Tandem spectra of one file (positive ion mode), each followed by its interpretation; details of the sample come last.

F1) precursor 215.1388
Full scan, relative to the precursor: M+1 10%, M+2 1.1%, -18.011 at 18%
1. m=70.0650 i=100 [C4H8N+]
2. m=132.0659 i=2
3. m=158.1122 i=2
4. m=152.1555 i=1
ID: Tentative composition C10H19N2O3+. Likely class: Carboxylic acids and derivatives. Retention time: 12.3 min. Collision energy 50.

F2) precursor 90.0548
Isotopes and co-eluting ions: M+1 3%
1. m=44.0494 i=100 [C2H6N+ (CH2O2 lost)]
2. m=72.0807 i=6
3. m=90.0550 i=5 [C3H8NO2+ precursor]
4. m=55.9157 i=5
5. m=42.0487 i=5
ID: [M+H]+ of C3H7NO2; best candidate, uncertain: Alanine, CC(N)C(=O)O. Likely class: Carboxylic acids and derivatives. Retention time: 12.3 min. Collision energy 50.
Possible structures for C3H7NO2 [M+H]+ (probability): Alanine, CC(N)C(=O)O 0.51; Sarcosine, CNCC(=O)O 0.13; none of these 0.36

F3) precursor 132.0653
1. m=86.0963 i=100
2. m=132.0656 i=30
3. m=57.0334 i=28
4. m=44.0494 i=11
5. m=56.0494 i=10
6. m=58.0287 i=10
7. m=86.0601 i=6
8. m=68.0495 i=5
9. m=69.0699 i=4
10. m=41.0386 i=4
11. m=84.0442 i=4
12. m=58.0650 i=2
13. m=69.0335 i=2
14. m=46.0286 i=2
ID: Ion formula C5H10NO3+; adduct and structure open. Some main peaks are unassigned, so the spectrum may be mixed. The spectrum may be mixed. Retention time: 12.3 min. Collision energy 50.

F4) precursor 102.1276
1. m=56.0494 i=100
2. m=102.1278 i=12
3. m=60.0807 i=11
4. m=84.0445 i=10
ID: Ion C6H16N+, likely [M+H]+ of C6H15N; structure open. The spectrum may be mixed. Retention time: 12.3 min. Collision energy 50.

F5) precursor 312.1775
1. m=70.0650 i=100 [C4H8N+]
2. m=110.0712 i=91 [C5H8N3+]
3. m=175.1198 i=69 [C6H15N4O2+]
4. m=312.1760 i=63 [C12H22N7O3+ precursor]
5. m=112.9200 i=51
6. m=133.0482 i=50
ID: [M+H]+ of C12H21N7O3; a weak lead is histidylarginine, NC(N)=NCCCC(NC(=O)C(N)Cc1cnc[nH]1)C(=O)O or something close to it. Retention time: 12.3 min. Collision energy 50.
Possible structures for C12H21N7O3 [M+H]+ (probability): histidylarginine, NC(N)=NCCCC(NC(=O)C(N)Cc1cnc[nH]1)C(=O)O 0.52; none of these 0.48

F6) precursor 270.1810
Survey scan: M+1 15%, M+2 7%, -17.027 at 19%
1. m=225.1600 i=100 [C12H21N2O2+ (CH3NO lost)]
2. m=112.0756 i=75 [C6H10NO+]
3. m=84.0806 i=69 [C5H10N+]
4. m=86.0968 i=50 [C5H12N+]
5. m=183.8518 i=31
ID: Tentative composition C13H24N3O3+. Retention time: 12.3 min. Collision energy 50.

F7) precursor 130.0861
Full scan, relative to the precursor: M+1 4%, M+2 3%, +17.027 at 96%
1. m=84.0806 i=100 [C5H10N+ (CH2O2 lost)]
2. m=84.0442 i=45 [C4H6NO+ (C2H6O lost)]
3. m=130.0863 i=23 [C6H12NO2+ precursor]
4. m=56.0495 i=6 [C3H6N+ (C3H6O2 lost)]
5. m=62.9122 i=3
6. m=66.8811 i=3
7. m=74.0385 i=3
ID: [M+H]+ of C6H11NO2; best candidate, uncertain: Pipecolic acid, O=C(O)C1CCCCN1. Likely class: Carboxylic acids and derivatives. Retention time: 12.3 min. Collision energy 50.
Possible structures for C6H11NO2 [M+H]+ (probability): Pipecolic acid, O=C(O)C1CCCCN1 0.70; none of these 0.30

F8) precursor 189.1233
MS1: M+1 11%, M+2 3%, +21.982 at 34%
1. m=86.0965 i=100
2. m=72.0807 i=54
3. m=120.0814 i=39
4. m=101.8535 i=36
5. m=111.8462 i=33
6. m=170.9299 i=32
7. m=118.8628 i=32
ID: Ion C8H17N2O3+, likely [M+H]+ of C8H16N2O3; structure open. Retention time: 12.3 min. Collision energy 50.

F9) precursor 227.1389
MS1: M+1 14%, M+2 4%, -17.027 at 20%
1. m=58.0651 i=100 [C3H8N+]
2. m=153.1380 i=74 [C9H17N2+ (C2H2O3 lost)]
3. m=70.0649 i=65 [C4H8N+]
4. m=227.1396 i=55 [C11H19N2O3+ precursor]
5. m=82.0652 i=49 [C5H8N+]
6. m=68.0494 i=47 [C4H6N+]
7. m=136.0764 i=46 [C8H10NO+ (C3H9NO2 lost)]
8. m=86.0965 i=45 [C5H12N+]
9. m=89.9508 i=41
ID: Tentative composition C11H19N2O3+. Retention time: 12.3 min. Collision energy 50.

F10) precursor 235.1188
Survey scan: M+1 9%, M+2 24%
1. m=110.0713 i=100 [C5H8N3+ histidine immonium]
2. m=235.1190 i=67 [C11H15N4O2+ precursor]
3. m=82.0524 i=25
4. m=70.0650 i=23 [C4H8N+ pyrrolinium (proline/pyrrolidine immonium)]
5. m=94.8588 i=18
6. m=83.0219 i=17
ID: Likely Cyclo(his-pro), O=C1C(Cc2cnc[nH]2)N=C(O)C2CCCN12 (C11H14N4O2, [M+H]+). Likely class: Carboxylic acids and derivatives. Retention time: 12.4 min. Collision energy 50.
Possible structures for C11H14N4O2 [M+H]+ (probability): Cyclo(his-pro), O=C1C(Cc2cnc[nH]2)N=C(O)C2CCCN12 0.73; none of these 0.27

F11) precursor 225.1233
1. m=58.0651 i=100 [C3H8N+]
2. m=84.0444 i=68 [C4H6NO+]
3. m=168.0694 i=48
4. m=225.1255 i=39 [C11H17N2O3+ precursor]
5. m=111.0550 i=35 [C5H7N2O+]
6. m=86.0965 i=26 [C5H12N+]
7. m=58.0619 i=24
8. m=98.0601 i=20 [C5H8NO+]
9. m=147.1089 i=16
10. m=58.0685 i=15
11. m=145.8552 i=15
ID: Tentative composition C11H17N2O3+. The spectrum may be mixed. Retention time: 12.4 min. Collision energy 50.

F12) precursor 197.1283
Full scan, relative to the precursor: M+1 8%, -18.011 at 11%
1. m=70.0651 i=100 [C4H8N+]
2. m=98.0601 i=87 [C5H8NO+ (C5H9NO lost)]
3. m=84.0443 i=80 [C4H6NO+]
4. m=86.0964 i=44 [C5H12N+]
5. m=93.9273 i=35
ID: Ion C10H17N2O2+, likely [M+H]+ of C10H16N2O2; structure open. Retention time: 12.4 min. Collision energy 50.

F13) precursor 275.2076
1. m=84.0807 i=100 [C5H10N+]
2. m=70.0651 i=39 [C4H8N+]
3. m=72.0808 i=31 [C4H10N+]
4. m=73.0841 i=20
5. m=60.0558 i=14
6. m=86.9567 i=14
7. m=81.0604 i=13
ID: Ion C12H27N4O3+, likely [M+H]+ of C12H26N4O3; structure open. Likely class: Carboxylic acids and derivatives. The spectrum may be mixed. Retention time: 12.4 min. Collision energy 50.

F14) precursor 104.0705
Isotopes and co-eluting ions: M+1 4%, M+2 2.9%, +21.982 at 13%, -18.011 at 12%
1. m=56.0494 i=100 [C3H6N+ (CH4O2 lost)]
2. m=61.0106 i=64
3. m=58.0651 i=14 [C3H8N+ (CH2O2 lost)]
4. m=104.0709 i=9 [C4H10NO2+ precursor]
ID: Ion C4H10NO2+, likely [M+H]+ of C4H9NO2; structure open. Retention time: 12.4 min. Collision energy 50.
Possible structures for C4H9NO2 [M+H]+ (probability): (3-aminooxetan-3-yl)methanol, NC1(CO)COC1 0.11; none of these 0.89

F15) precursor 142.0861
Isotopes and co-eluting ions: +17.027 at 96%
1. m=70.0650 i=100 [C4H8N+ (C3H4O2 lost)]
2. m=142.0858 i=79 [C7H12NO2+ precursor]
3. m=96.0803 i=43 [C6H10N+ (CH2O2 lost)]
4. m=94.9701 i=39
ID: Ion C7H12NO2+, likely [M+H]+ of C7H11NO2; structure open. Retention time: 12.4 min. Collision energy 50.

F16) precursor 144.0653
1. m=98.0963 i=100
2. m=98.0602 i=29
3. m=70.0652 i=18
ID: Ion C6H10NO3+, likely [M+H]+ of C6H9NO3; structure open. Some main peaks are unassigned, so the spectrum may be mixed. The spectrum may be mixed. Retention time: 12.4 min. Collision energy 50.

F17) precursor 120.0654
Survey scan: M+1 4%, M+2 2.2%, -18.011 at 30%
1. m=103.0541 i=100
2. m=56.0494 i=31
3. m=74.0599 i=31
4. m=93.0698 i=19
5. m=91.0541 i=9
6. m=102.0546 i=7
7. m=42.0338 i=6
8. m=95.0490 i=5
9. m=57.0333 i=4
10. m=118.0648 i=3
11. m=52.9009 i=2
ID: Ion formula C4H10NO3+; adduct and structure open. Retention time: 12.4 min. Collision energy 50.

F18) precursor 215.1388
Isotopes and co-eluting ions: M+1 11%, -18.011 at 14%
1. m=70.0650 i=100 [C4H8N+]
2. m=84.0444 i=2
3. m=72.0811 i=2
4. m=132.0657 i=2
5. m=158.9814 i=2
6. m=140.9837 i=2
7. m=55.9487 i=2
ID: Likely H-Pro-Val-OH, CC(C)C(NC(=O)C1CCCN1)C(=O)O or a close isomer (C10H18N2O3, [M+H]+). Likely class: Carboxylic acids and derivatives. Retention time: 12.4 min. Collision energy 50.
Possible structures for C10H18N2O3 [M+H]+ (probability): H-Pro-Val-OH, CC(C)C(NC(=O)C1CCCN1)C(=O)O 0.77; none of these 0.23

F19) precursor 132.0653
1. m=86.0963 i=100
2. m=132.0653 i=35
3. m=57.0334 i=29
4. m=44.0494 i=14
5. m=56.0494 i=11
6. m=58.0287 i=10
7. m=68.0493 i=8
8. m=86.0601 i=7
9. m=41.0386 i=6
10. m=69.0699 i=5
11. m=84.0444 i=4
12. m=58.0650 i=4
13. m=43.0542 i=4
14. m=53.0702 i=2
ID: Ion formula C5H10NO3+; adduct and structure open. Some main peaks are unassigned, so the spectrum may be mixed. The spectrum may be mixed. Retention time: 12.4 min. Collision energy 50.

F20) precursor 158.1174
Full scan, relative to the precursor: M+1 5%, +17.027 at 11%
1. m=112.1119 i=100 [C7H14N+ (CH2O2 lost)]
2. m=158.1176 i=35 [C8H16NO2+ precursor]
3. m=70.0652 i=19 [C4H8N+ (C4H8O2 lost)]
4. m=112.0858 i=14
5. m=66.9569 i=14
ID: Ion C8H16NO2+, likely [M+H]+ of C8H15NO2; structure open. Likely class: Carboxylic acids and derivatives. Retention time: 12.4 min. Collision energy 50.

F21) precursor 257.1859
1. m=98.0965 i=100 [C6H12N+]
2. m=98.0601 i=52 [C5H8NO+]
3. m=70.0652 i=18 [C4H8N+]
4. m=126.0550 i=13 [C6H8NO2+]
5. m=185.9858 i=11
6. m=112.1123 i=10 [C7H14N+]
7. m=241.9309 i=10
ID: Tentative composition C13H25N2O3+. The spectrum may be mixed. Retention time: 12.4 min. Collision energy 50.

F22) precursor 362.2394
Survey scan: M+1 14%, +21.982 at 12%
1. m=84.0807 i=100 [C5H10N+]
2. m=129.1023 i=71 [C6H13N2O+]
3. m=105.8677 i=18
4. m=176.8867 i=14
ID: Tentative composition C15H32N5O5+. Retention time: 12.4 min. Collision energy 50.
Possible structures for C15H31N5O5 [M+H]+ (probability): Lys-Lys-Ser, NCCCCC(N)C(=O)NC(CCCCN)C(=O)NC(CO)C(=O)O 0.34; lysylseryllysine, NCCCCC(N)C(=O)NC(CO)C(=O)NC(CCCCN)C(=O)O 0.10; none of these 0.56

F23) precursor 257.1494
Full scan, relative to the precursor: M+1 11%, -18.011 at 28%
1. m=98.0963 i=100 [C6H12N+]
2. m=98.0602 i=29 [C5H8NO+]
3. m=70.0652 i=23 [C4H8N+]
4. m=110.0706 i=7
ID: Ion C12H21N2O4+, likely [M+H]+ of C12H20N2O4; structure open. Likely class: Carboxylic acids and derivatives. Retention time: 12.4 min. Collision energy 50.
Possible structures for C12H20N2O4 [M+H]+ (probability): CCC(C)C(NC(=O)CN1CCCC1=O)C(=O)O 0.10; CC(C)CC(NC(=O)C1CCCN1C=O)C(=O)O (in silico) 0.06; CCC(C)C(NC(=O)C1CCCN1C=O)C(=O)O (in silico) 0.05; CC(C)CC(NC(=O)CN1CCCC1=O)C(=O)O 0.03; none of these 0.76

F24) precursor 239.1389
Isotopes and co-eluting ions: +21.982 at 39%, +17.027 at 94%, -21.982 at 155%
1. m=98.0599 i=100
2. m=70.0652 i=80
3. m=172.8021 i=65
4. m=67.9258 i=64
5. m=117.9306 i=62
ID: Tentative composition C12H19N2O3+. Some main peaks are unassigned, so the spectrum may be mixed. Retention time: 12.4 min. Collision energy 50.

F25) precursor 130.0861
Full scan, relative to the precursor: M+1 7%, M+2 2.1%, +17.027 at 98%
1. m=84.0807 i=100 [C5H10N+ (CH2O2 lost)]
2. m=84.0443 i=42 [C4H6NO+ (C2H6O lost)]
3. m=130.0860 i=20 [C6H12NO2+ precursor]
4. m=56.0494 i=7 [C3H6N+ (C3H6O2 lost)]
5. m=46.9255 i=3
ID: [M+H]+ of C6H11NO2; best candidate, uncertain: Pipecolic acid, O=C(O)C1CCCCN1. Likely class: Carboxylic acids and derivatives. Retention time: 12.4 min. Collision energy 50.
Possible structures for C6H11NO2 [M+H]+ (probability): Pipecolic acid, O=C(O)C1CCCCN1 0.70; none of these 0.30

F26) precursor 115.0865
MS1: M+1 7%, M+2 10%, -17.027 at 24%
1. m=70.0650 i=100 [C4H8N+ (CH3NO lost)]
2. m=115.0868 i=10 [C5H11N2O+ precursor]
3. m=75.8793 i=4
4. m=86.9871 i=3
ID: Ion C5H11N2O+, likely [M+H]+ of C5H10N2O; structure open. Likely class: Carboxylic acids and derivatives. Retention time: 12.4 min. Collision energy 50.
Possible structures for C5H10N2O [M+H]+ (probability): prolinamide, NC(=O)C1CCCN1 0.25; 3-aminopiperidin-2-one, NC1CCCNC1=O 0.04; none of these 0.71

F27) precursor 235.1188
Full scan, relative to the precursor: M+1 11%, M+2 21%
1. m=110.0712 i=100 [C5H8N3+ histidine immonium]
2. m=70.0652 i=44 [C4H8N+ pyrrolinium (proline/pyrrolidine immonium)]
3. m=235.1207 i=41 [C11H15N4O2+ precursor]
4. m=82.0525 i=16
ID: Likely Cyclo(his-pro), O=C1C(Cc2cnc[nH]2)N=C(O)C2CCCN12 (C11H14N4O2, [M+H]+). Likely class: Carboxylic acids and derivatives. Retention time: 12.4 min. Collision energy 50.
Possible structures for C11H14N4O2 [M+H]+ (probability): Cyclo(his-pro), O=C1C(Cc2cnc[nH]2)N=C(O)C2CCCN12 0.85; none of these 0.15

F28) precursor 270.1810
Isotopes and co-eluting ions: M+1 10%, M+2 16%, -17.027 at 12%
1. m=225.1603 i=100 [C12H21N2O2+ (CH3NO lost)]
2. m=86.0967 i=85 [C5H12N+]
3. m=112.0754 i=80 [C6H10NO+]
4. m=84.0807 i=62 [C5H10N+]
5. m=184.8075 i=51
6. m=113.1078 i=49 [C6H13N2+]
7. m=116.9499 i=48
ID: Tentative composition C13H24N3O3+. Retention time: 12.4 min. Collision energy 50.

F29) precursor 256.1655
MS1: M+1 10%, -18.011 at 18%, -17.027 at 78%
1. m=112.0759 i=100 [C6H10NO+]
2. m=211.1440 i=65 [C11H19N2O2+ (CH3NO lost)]
3. m=180.0317 i=49
4. m=84.0808 i=49 [C5H10N+]
5. m=73.8824 i=47
ID: Ion formula C12H22N3O3+; adduct and structure open. Likely class: Carboxylic acids and derivatives. A better scan would help confirm this. Retention time: 12.4 min. Collision energy 50.

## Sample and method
Species: Escherichia coli
MS platform: Thermo Orbitrap Exploris 240
Material: culture supernatant
Strain: clinical isolate
Dose: 4x MIC
Time: 4 h
Title: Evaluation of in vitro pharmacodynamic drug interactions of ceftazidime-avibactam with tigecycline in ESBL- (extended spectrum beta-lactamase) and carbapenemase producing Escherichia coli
